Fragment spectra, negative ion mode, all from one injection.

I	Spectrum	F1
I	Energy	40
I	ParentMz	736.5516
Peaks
78.9581[12%] <O3P->
227.2014[100%] <C14H27O2->
255.2327[8%] <C16H31O2->
301.8049[5%]
466.3272[4%]
676.5295[62%] <C37H75NO7P- (C2H4O2 lost)>
ID: A weak lead: PC O-30:0, C38H78NO7P, [M+HCOO]-. RT 5.5 min.

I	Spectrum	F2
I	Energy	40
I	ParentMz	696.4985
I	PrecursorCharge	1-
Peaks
78.9578[16%]
140.0109[4%] <C2H7NO4P->
277.2175[100%] <C18H29O2->
436.2817[10%] <C21H43NO6P->
696.4993[20%] <C39H71NO7P- precursor>
ID: C39H71NO7P-; most likely C39H72NO7P as [M-H]-. No structure assigned. Likely class: Glycerophospholipids. RT 5.6 min.

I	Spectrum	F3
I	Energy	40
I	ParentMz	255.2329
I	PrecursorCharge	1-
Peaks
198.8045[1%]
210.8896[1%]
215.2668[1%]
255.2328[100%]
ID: Ion formula probably C16H31O2-. This scan alone may not settle the call. RT 5.6 min.

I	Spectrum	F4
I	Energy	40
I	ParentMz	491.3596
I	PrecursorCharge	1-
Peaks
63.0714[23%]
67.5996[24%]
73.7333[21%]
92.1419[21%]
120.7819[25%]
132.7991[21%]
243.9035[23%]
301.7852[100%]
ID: Ion formula probably C26H51O8-. This scan alone may not settle the call. Much of the strong signal is not assigned to this ion. RT 5.5 min.

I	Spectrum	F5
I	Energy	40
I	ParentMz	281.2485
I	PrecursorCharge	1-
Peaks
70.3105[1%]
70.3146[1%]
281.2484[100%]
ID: Ion formula probably C18H33O2-. This scan alone may not settle the call. RT 5.6 min.

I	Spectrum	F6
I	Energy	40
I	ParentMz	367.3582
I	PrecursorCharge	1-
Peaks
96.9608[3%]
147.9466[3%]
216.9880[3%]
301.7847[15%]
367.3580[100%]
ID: Ion formula probably C24H47O2-. This scan alone may not settle the call. RT 5.5 min.

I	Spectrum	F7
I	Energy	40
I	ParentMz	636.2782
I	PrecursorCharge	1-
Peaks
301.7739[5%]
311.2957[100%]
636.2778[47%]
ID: Tentative formulas, best first: C30H42N3O12- 0.36. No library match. RT 5.5 min.

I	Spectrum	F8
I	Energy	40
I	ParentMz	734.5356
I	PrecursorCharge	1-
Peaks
54.7215[6%]
57.3255[5%]
76.7638[6%]
78.9579[17%]
107.4553[6%]
226.3133[6%]
227.2012[100%] <C14H27O2->
674.5147[41%]
ID: Ion formula probably C39H77NO9P-. Likely class: Glycerophospholipids. RT 5.4 min.

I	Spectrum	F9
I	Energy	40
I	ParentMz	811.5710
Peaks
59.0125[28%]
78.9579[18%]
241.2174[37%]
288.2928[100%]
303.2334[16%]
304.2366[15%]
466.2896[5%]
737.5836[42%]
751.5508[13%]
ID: The ion is C45H81NO9P-. What was isolated is the M+1 isotope of that ion. The spectrum may be mixed. RT 5.5 min.

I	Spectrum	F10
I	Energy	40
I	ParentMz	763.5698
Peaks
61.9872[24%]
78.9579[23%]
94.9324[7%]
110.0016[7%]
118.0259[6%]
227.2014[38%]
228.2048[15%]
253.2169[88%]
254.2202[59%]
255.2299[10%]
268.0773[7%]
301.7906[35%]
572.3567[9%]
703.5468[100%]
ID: The ion is C41H81NO9P-. What was isolated is the M+1 isotope of that ion. RT 5.6 min.

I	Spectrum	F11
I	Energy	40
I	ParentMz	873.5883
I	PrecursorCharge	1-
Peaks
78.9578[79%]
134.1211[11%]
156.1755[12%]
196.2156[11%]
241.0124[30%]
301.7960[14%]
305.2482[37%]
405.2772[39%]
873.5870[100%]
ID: The ion is C47H86O12P-. RT 5.6 min.

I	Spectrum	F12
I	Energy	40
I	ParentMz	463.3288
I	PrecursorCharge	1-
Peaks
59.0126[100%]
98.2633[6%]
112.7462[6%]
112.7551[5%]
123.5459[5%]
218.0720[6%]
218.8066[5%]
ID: Ion formula probably C24H47O8-. This scan alone may not settle the call. RT 5.3 min.

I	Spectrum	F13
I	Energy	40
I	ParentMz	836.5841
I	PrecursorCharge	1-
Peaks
78.9579[42%]
301.7777[34%]
301.8121[23%]
327.2335[84%] <C22H31O2->
653.0202[18%]
738.6780[18%]
776.5584[100%] <C45H79NO7P- (C2H4O2 lost)>
829.0236[22%]
ID: A weak lead: PC O-38:6, C46H82NO7P, [M+HCOO]-. This scan alone may not settle the call. RT 5.5 min.

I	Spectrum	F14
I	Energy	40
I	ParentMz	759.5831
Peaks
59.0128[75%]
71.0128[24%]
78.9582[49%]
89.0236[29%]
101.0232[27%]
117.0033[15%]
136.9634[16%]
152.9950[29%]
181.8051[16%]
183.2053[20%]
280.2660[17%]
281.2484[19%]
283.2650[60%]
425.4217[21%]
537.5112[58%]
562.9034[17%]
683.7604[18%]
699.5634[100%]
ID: Likely the lipid HexCer 34:1;O2 (C40H77NO8, [M+CH3COO]-). What was isolated is the M+1 isotope of that ion. RT 5.3 min.

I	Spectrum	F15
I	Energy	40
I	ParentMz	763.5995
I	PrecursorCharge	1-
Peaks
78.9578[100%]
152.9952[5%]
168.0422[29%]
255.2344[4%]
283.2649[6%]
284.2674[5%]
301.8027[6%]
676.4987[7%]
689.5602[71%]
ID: The ion is C41H84N2O8P-. RT 5.3 min.

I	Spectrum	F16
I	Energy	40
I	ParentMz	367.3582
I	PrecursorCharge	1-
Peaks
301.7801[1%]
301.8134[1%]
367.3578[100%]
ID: Ion formula probably C24H47O2-. This scan alone may not settle the call. RT 5.6 min.

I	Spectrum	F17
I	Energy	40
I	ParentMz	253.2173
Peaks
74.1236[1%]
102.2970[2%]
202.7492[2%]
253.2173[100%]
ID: Ion formula probably C16H29O2-. This scan alone may not settle the call. RT 5.4 min.

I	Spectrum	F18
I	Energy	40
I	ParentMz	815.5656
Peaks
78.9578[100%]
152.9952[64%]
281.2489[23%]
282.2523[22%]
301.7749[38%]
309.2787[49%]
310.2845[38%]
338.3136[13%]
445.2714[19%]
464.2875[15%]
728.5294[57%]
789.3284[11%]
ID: The ion is C44H81NO10P-. What was isolated is the M+1 isotope of that ion. RT 5.4 min.

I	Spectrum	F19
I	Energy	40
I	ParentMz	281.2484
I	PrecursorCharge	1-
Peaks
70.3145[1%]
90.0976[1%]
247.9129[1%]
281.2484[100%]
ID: Ion formula probably C18H33O2-. This scan alone may not settle the call. RT 5.3 min.

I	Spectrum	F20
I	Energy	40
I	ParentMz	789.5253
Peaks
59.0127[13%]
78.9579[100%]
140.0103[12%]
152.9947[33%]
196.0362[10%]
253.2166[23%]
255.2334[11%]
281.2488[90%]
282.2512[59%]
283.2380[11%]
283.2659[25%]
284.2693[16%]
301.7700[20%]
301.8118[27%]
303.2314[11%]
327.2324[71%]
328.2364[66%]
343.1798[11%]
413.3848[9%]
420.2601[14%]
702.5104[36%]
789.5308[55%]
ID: Ion formula probably C45H75NO8P-. What was isolated is the M+1 isotope of that ion. RT 5.3 min.

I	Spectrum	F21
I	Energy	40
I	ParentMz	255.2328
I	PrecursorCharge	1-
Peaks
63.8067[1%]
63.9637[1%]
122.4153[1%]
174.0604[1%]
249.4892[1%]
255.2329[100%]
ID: Ion formula probably C16H31O2-. This scan alone may not settle the call. RT 5.4 min.

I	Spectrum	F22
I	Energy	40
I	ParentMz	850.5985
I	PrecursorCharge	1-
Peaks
59.0126[61%]
78.9580[33%] <O3P->
200.0530[11%]
245.9499[11%]
260.1046[11%] <C11H19NO4P->
283.2449[15%]
301.8120[26%]
327.2321[100%] <C22H31O2->
343.2338[12%]
400.2634[11%] <C28H34NO->
466.3290[20%] <C23H49NO6P->
754.2390[14%]
776.5599[84%] <C45H79NO7P- (C3H6O2 lost)>
ID: C48H85NO9P-; most likely C46H82NO7P as [M+CH3COO]-. No structure assigned. RT 5.5 min.

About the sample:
Species: Homo sapiens; Rickettsia parkeri
Mass spectrometer: Thermo Q Exactive HF hybrid Orbitrap
Study design: Human A549 lung cells were infected with the obligate intracellular bacterium Rickettsia parkeri or mock-infected, and analysed by metabolomics and lipidomics after 4 days. The aim was to find host metabolic pathways depleted in infected cells that match pathways predicted to be lost in Rickettsiaceae.
Strain: A549
Material: A549 cells
Treatment: Rickettsia parkeri infection
Time: 4 days
Dataset: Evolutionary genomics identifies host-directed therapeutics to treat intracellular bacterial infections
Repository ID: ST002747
